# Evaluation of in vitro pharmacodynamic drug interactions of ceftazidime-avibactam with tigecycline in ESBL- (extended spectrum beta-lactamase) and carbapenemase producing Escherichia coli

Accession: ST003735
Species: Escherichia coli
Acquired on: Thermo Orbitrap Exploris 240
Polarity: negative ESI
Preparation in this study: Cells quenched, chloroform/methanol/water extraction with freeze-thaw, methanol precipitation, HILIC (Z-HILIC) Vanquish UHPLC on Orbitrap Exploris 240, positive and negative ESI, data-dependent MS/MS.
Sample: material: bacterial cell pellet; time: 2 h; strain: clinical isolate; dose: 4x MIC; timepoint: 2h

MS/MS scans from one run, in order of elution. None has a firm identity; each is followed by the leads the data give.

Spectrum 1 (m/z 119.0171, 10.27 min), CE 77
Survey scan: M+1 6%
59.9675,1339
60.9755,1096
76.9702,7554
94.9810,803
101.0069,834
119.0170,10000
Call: Tentative composition C4H7O2S-. Likely class: Sulfonyls.
Fragment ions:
  119.0170 = precursor
  101.0069 = C4H5OS- (loss of H2O)
  76.9702 = CHO2S- (loss of C3H6)
  60.9755 = CHOS- (loss of C3H6O)

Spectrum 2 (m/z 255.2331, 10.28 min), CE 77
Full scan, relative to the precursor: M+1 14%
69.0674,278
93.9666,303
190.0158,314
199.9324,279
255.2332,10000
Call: Tentative composition C16H31O2-. Possibly formed in the source.

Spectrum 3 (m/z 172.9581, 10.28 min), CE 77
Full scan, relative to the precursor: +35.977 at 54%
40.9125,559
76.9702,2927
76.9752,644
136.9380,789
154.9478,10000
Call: The ion is C2H5O5S2-. A better scan would help confirm this.
Fragment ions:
  154.9478 = C2H3O4S2- (loss of H2O)
  136.9380 = C2HO3S2- (loss of 2 H2O)
  76.9702 = CHO2S- (loss of CH4O3S)

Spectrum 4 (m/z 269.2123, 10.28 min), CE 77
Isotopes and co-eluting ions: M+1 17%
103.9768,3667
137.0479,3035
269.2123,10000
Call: The ion is C16H29O3-. Possibly formed in the source.

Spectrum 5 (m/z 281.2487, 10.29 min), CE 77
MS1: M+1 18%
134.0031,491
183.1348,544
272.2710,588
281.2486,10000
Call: The ion is C18H33O2-. Possibly formed in the source.

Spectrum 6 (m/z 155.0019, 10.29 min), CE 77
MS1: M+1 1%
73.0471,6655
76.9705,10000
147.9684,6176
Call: Tentative composition C3H7O5S-.

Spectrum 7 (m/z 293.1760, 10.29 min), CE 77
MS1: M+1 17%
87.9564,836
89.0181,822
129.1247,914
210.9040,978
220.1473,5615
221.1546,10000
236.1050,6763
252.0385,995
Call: Tentative formulas, best first: C17H25O4- (63% of fragment height). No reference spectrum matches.

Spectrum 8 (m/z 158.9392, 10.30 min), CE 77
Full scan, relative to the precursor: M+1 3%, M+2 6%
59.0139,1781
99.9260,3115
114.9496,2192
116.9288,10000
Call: Reads as inorganic or metal-containing ion.

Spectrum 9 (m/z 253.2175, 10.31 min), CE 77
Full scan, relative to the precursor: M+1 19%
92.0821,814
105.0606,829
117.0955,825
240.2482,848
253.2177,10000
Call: Tentative composition C16H29O2-. Possibly formed in the source.

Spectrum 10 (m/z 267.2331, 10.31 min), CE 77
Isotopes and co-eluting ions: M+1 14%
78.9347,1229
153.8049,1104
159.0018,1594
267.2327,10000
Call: Tentative composition C17H31O2-.

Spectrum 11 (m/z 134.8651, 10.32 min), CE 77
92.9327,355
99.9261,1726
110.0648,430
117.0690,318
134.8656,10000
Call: Reads as inorganic or metal-containing ion. The spectrum may be mixed.

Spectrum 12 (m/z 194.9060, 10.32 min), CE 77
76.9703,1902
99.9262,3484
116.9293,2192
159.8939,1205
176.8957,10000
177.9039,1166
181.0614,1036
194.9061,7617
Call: Reads as inorganic or metal-containing ion.

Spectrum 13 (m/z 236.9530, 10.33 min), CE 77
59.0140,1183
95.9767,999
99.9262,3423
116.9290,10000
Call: Reads as inorganic or metal-containing ion. A better scan would help confirm this.

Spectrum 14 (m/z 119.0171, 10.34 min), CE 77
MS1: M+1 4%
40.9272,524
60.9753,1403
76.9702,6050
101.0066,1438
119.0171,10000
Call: Tentative composition C4H7O2S-.
Fragment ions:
  119.0171 = precursor
  101.0066 = C4H5OS- (loss of H2O)
  76.9702 = CHO2S- (loss of C3H6)
  60.9753 = CHOS- (loss of C3H6O)

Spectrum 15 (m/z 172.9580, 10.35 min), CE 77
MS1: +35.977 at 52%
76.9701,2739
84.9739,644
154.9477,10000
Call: Tentative composition C2H5O5S2-.
Fragment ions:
  154.9477 = C2H3O4S2- (loss of H2O)
  76.9701 = CHO2S- (loss of CH4O3S)

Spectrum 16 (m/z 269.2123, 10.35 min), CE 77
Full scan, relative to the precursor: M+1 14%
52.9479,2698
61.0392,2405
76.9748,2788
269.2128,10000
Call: Tentative composition C16H29O3-. Possibly formed in the source.

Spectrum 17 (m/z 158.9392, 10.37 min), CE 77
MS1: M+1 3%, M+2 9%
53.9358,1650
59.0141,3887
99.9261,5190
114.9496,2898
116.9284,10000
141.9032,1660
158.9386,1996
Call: Reads as inorganic or metal-containing ion.

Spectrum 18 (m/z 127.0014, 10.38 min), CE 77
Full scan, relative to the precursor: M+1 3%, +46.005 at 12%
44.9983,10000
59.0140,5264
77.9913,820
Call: Likely salt cluster ion: C3H4O4Na-. A better scan would help confirm this.

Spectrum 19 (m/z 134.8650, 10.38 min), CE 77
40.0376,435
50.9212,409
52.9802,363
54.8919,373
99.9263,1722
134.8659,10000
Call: Reads as inorganic or metal-containing ion. The spectrum may be mixed.

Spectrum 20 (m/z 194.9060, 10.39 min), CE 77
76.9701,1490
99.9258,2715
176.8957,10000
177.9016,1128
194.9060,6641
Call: Reads as inorganic or metal-containing ion.

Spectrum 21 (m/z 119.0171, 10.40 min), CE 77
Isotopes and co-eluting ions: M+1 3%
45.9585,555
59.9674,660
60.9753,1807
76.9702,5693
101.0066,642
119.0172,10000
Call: Tentative composition C4H7O2S-.
Fragment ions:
  119.0172 = precursor
  101.0066 = C4H5OS- (loss of H2O)
  76.9702 = CHO2S- (loss of C3H6)
  60.9753 = CHOS- (loss of C3H6O)

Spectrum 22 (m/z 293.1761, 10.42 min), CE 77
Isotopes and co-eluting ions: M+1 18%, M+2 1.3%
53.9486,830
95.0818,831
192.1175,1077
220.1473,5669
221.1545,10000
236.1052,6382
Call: Tentative formulas, best first: C17H25O4- (74% of fragment height). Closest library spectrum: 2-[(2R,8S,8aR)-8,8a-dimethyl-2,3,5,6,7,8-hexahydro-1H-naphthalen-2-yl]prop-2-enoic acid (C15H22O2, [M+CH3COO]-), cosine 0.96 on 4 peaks; too weak to name it.

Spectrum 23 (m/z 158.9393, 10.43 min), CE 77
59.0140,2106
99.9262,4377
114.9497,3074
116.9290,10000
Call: Reads as inorganic or metal-containing ion.

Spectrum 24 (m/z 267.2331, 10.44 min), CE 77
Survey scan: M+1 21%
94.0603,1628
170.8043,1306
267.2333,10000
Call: The ion is C17H31O2-. A better scan would help confirm this.

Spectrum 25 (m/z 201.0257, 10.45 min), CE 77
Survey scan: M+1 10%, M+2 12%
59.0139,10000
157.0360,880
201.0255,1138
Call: Tentative formulas, best first: C5H5N4O5- (65% of fragment height). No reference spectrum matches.

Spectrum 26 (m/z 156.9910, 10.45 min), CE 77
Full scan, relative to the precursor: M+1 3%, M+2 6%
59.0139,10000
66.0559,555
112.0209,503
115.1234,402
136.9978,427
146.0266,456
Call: Mass differences fit H3PO4 to 59.0139. No confident formula. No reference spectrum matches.

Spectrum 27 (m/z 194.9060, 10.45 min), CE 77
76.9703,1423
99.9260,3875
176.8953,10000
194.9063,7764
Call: Reads as inorganic or metal-containing ion.

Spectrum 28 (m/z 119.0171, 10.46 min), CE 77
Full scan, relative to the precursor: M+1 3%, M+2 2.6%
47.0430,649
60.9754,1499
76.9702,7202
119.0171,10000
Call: C4H7O2S-; most likely C4H8O2S as [M-H]-. No structure assigned.
Fragment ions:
  119.0171 = precursor
  76.9702 = CHO2S- (loss of C3H6)
  60.9754 = CHOS- (loss of C3H6O)
Chance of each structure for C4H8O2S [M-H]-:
  Allyl methyl sulfone, C=CCS(C)(=O)=O (0.10)
  something else (0.90)

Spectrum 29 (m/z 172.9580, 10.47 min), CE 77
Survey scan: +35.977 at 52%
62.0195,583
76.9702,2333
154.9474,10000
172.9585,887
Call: Tentative composition C2H5O5S2-. A better scan would help confirm this.
Fragment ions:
  172.9585 = precursor
  154.9474 = C2H3O4S2- (loss of H2O)
  76.9702 = CHO2S- (loss of CH4O3S)

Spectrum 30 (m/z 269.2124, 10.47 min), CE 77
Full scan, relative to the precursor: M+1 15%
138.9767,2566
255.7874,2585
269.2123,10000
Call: The ion is C16H29O3-. Possibly formed in the source.
